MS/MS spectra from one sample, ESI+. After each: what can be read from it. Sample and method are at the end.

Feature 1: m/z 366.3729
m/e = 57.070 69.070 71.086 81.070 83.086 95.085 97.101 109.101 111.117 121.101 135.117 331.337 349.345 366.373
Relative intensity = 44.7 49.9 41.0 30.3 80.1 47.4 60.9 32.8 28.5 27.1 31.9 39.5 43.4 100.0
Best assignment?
Likely formula C24H47NO ([M+H]+, ion C24H48NO+). (p = 0.95). Retention time: 10.4 min.
Annotated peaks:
366.373 C24H48NO+ (precursor)
349.345 C24H45O+ (NH3 lost)
331.337 C24H43+ (H2O + NH3 lost)
135.117 C10H15+
121.101 C9H13+
111.117 C8H15+
109.101 C8H13+
97.101 C7H13+
95.085 C7H11+
83.086 C6H11+
81.070 C6H9+
71.086 C5H11+
69.070 C5H9+
57.070 C4H9+

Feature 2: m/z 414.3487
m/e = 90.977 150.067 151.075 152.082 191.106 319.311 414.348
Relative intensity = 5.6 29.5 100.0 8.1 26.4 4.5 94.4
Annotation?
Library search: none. Tentative formulas, best first: C24H49NO2P+ (score 0.14, explains 58%). Retention time: 10.4 min.

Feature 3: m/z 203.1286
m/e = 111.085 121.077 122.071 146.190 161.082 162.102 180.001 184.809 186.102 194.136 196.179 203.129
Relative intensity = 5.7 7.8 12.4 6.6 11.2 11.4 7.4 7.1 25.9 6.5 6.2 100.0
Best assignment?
Best ion formula, uncertain: C11H15N4+. (p = 0.85). Retention time: 10.5 min.
Annotated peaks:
203.129 C11H15N4+ (precursor)
186.102 C11H12N3+ (NH3 lost)
162.102 C9H12N3+ (C2H3N lost)
161.082 C8H9N4+ (C3H6 lost)
122.071 C6H8N3+ (C5H7N lost)
121.077 C7H9N2+ (C4H6N2 lost)

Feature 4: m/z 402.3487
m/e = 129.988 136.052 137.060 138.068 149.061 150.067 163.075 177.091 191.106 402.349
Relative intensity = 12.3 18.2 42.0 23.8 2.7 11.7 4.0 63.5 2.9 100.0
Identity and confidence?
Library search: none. Tentative formulas, best first: C23H49NO2P+ (score 0.10, explains 72%). Retention time: 10.6 min.

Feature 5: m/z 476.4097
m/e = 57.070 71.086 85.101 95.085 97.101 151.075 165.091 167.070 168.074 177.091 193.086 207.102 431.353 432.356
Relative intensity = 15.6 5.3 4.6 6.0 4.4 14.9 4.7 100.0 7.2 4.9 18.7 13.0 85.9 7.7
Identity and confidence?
Best ion formula, uncertain: C30H54NO3+. (p = 0.60). Retention time: 10.6 min.
Annotated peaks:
431.353 C28H47O3+ (C2H7N lost)
207.102 C12H15O3+
193.086 C11H13O3+
177.091 C11H13O2+
167.070 C9H11O3+
165.091 C10H13O2+
151.075 C9H11O2+
97.101 C7H13+
95.085 C7H11+
85.101 C6H13+
71.086 C5H11+
57.070 C4H9+

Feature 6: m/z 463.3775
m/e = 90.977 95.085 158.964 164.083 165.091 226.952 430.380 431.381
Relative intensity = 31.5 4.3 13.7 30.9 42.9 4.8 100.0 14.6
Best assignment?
Best ion formula, uncertain: C29H51O4+. Retention time: 10.6 min.

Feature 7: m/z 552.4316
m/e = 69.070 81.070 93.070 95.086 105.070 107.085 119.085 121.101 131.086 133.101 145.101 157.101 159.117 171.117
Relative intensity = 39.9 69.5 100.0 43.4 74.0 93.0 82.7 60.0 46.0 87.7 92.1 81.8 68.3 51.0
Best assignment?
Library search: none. No formula scored well. Small ions: 171.117 C13H15+, 159.117 C12H15+, 157.101 C12H13+, 145.101 C11H13+, 133.101 C10H13+, 131.086 C10H11+, 121.101 C9H13+, 119.085 C9H11+, 107.085 C8H11+, 105.070 C8H9+, 95.086 C7H11+, 93.070 C7H9+, 81.070 C6H9+, 69.070 C5H9+. Retention time: 10.6 min.

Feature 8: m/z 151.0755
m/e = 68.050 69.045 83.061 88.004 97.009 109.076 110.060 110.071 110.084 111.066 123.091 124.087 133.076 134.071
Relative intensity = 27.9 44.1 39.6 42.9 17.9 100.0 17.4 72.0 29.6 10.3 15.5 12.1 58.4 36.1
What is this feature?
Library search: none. No formula scored well. Small ions: 134.071 C7H8N3+, 110.071 C5H8N3+, 110.060 C6H8NO+, 109.076 C6H9N2+, 83.061 C4H7N2+. Often a marker: 110.071 (histidine immonium); isomers are possible. Retention time: 10.7 min.

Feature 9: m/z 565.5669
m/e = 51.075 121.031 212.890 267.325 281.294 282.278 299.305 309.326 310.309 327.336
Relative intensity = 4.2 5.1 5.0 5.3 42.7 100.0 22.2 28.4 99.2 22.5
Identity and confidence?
[M+H]+ of C36H72N2O2; probably N-[2-(hexadecanoylamino)ethyl]octadecanamide, CCCCCCCCCCCCCCCCCC(=O)NCCNC(=O)CCCCCCCCCCCCCCC or a near isomer. (p = 0.73). Retention time: 10.7 min.
Chance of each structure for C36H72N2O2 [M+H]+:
N-[2-(hexadecanoylamino)ethyl]octadecanamide, CCCCCCCCCCCCCCCCCC(=O)NCCNC(=O)CCCCCCCCCCCCCCC 73%
none of these 27%
Annotated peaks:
327.336 C20H43N2O+
310.309 C20H40NO+
309.326 C20H41N2+
299.305 C18H39N2O+
282.278 C18H36NO+
281.294 C18H37N2+

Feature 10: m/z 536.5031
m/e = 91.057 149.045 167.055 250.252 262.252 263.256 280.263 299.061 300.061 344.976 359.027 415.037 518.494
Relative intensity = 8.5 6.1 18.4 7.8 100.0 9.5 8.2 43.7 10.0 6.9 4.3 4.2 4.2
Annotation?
Best ion formula, uncertain: C34H66NO3+. Another ion of the same compound would help confirm this. (p = 0.69). Retention time: 10.8 min.
Annotated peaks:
518.494 C34H64NO2+ (H2O lost)
280.263 C18H34NO+
262.252 C18H32N+
250.252 C17H32N+

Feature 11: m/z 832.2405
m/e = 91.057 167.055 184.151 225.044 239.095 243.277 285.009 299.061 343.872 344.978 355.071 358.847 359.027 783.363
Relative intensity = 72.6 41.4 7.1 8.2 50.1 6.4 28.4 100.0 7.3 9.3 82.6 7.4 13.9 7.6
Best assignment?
Likely siloxane background ion. (p = 0.95). Retention time: 10.8 min.

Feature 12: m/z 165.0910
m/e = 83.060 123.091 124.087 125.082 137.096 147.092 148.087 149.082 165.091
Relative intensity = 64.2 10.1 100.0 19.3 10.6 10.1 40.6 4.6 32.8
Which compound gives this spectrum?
Best ion formula, uncertain: C10H13O2+. The call may need more than this one scan. Retention time: 10.9 min.

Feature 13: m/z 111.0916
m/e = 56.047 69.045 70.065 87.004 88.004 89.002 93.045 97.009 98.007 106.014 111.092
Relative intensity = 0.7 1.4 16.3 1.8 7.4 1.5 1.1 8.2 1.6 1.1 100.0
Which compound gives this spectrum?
The ion is C6H11N2+. May be an in-source fragment. Retention time: 11.1 min.

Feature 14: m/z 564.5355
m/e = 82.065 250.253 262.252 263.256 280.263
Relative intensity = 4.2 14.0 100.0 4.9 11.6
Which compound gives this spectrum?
A weak lead: Cer 36:2;O2, C36H69NO3, [M+H]+. (p = 0.64). Retention time: 11.2 min.
Annotated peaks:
280.263 C18H34NO+
262.252 C18H32N+
250.253 C17H32N+
82.065 C5H8N+

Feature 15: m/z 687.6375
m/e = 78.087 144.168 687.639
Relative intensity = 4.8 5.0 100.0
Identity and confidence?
The ion is C42H84N2NaO3+. Another ion of the same compound would help confirm this. Retention time: 11.2 min.

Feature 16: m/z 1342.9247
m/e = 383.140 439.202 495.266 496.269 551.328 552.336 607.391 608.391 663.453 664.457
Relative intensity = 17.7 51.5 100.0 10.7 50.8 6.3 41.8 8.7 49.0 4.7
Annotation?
Likely Tris(2,4-di-tert-butylphenyl)phosphate, CC(C)(C)c1ccc(OP(=O)(Oc2ccc(C(C)(C)C)cc2C(C)(C)C)Oc2ccc(C(C)(C)C)cc2C(C)(C)C)c(C(C)(C)C)c1 (C42H63O4P, [2M+NH4]+). Likely class: Organic phosphoric acids and derivatives. Another ion of the same compound would help confirm this. (p = 0.78). Retention time: 11.2 min.
Annotated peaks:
383.140 C22H24O4P+

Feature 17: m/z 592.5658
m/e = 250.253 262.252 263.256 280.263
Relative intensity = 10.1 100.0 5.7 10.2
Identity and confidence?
Probably Cer 38:2;O2, C38H73NO3, as [M+H]+. (p = 0.70). Retention time: 11.9 min.
Annotated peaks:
280.263 C18H34NO+
262.252 C18H32N+
250.253 C17H32N+

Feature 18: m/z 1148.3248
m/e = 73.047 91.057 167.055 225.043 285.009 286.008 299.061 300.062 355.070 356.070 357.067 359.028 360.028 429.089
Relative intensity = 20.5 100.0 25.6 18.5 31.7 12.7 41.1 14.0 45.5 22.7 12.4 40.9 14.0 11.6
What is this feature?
Likely siloxane background ion. (p = 0.95). Retention time: 12.3 min.

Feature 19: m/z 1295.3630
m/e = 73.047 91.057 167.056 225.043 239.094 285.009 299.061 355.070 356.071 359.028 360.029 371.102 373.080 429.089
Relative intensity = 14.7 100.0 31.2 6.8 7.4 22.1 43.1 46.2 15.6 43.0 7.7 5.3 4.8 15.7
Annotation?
Likely siloxane background ion. (p = 0.95). Retention time: 12.5 min.

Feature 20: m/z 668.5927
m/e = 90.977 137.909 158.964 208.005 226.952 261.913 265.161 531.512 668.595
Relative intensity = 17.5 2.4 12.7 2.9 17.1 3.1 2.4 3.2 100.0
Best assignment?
The ion is C42H79NNaO3+. Another ion of the same compound would help confirm this. Retention time: 12.7 min.

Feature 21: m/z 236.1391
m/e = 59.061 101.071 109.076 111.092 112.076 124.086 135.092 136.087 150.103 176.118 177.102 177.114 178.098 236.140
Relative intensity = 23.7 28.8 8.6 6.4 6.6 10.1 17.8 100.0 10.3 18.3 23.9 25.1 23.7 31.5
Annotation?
Likely formula C12H17N3O2 ([M+H]+, ion C12H18N3O2+). (p = 0.88). Retention time: 12.7 min.
Annotated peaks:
236.140 C12H18N3O2+ (precursor)
178.098 C9H12N3O+ (C3H6O lost)
177.102 C10H13N2O+ (C2H5NO lost)
176.118 C10H14N3+ (C2H4O2 lost)
150.103 C8H12N3+ (C4H6O2 lost)
136.087 C7H10N3+
135.092 C8H11N2+
124.086 C6H10N3+
112.076 C6H10NO+
111.092 C6H11N2+
109.076 C6H9N2+
101.071 C4H9N2O+
59.061 C2H7N2+

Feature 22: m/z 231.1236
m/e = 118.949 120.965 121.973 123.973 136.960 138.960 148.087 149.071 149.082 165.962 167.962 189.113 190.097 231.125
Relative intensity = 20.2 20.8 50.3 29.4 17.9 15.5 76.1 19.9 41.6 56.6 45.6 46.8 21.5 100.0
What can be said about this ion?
Best ion formula, uncertain: C12H15N4O+. A better scan would help confirm this. Retention time: 12.9 min.

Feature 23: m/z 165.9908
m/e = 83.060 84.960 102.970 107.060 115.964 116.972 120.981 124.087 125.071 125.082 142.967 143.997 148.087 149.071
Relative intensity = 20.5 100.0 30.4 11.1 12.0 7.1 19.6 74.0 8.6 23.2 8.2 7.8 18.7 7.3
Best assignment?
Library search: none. No formula scored well. Retention time: 12.9 min.

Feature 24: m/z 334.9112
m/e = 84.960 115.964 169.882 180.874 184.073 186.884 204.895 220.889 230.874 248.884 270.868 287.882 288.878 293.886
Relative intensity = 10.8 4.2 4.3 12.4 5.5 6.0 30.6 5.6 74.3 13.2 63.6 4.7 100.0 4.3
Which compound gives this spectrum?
Likely inorganic or metal-containing ion. (p = 0.80). Retention time: 12.9 min.

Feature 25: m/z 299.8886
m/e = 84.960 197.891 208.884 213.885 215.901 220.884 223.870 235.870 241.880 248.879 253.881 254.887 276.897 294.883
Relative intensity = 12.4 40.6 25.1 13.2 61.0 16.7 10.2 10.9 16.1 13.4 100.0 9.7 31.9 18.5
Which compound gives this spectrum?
Likely inorganic or metal-containing ion. (p = 0.80). Retention time: 12.9 min.

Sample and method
Species: Homo sapiens
Instrument: Q Exactive
Study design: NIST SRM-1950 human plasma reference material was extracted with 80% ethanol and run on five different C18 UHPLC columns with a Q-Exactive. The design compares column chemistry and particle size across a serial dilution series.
Material: serum (NIST SRM 1950)
Dose: dilution factor 1
Method: Kinetex 1.3 um C18
Extract: 80% ethanol
Project: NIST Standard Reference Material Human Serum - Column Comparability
